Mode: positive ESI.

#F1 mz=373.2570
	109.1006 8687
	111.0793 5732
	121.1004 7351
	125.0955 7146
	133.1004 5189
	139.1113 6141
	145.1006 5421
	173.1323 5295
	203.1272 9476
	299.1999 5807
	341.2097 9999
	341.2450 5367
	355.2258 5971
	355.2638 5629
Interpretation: Ion formula probably C20H37O6+. (p = 0.60). tR 10.2 min.
Annotated peaks: 203.1272 C10H19O4+ (loss of C10H18O2); 145.1006 C11H13+; 139.1113 C9H15O+; 133.1004 C10H13+; 125.0955 C8H13O+; 121.1004 C9H13+; 111.0793 C7H11O+; 109.1006 C8H13+

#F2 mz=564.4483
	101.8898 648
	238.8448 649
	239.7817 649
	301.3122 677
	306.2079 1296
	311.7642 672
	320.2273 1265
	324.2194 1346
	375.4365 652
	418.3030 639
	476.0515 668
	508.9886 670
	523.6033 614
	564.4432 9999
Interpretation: Ion formula probably C32H61NNaO5+. The selected precursor is its M+2 isotope peak. tR 12.8 min.

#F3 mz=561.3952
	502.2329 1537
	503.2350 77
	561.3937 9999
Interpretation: Ion formula C28H58NaO9+; adduct and structure open. This ion alone may not settle the call. tR 11.2 min.

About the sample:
Source given for the study: environmental samples
Acquired on: LTQ Orbitrap Elite
Material: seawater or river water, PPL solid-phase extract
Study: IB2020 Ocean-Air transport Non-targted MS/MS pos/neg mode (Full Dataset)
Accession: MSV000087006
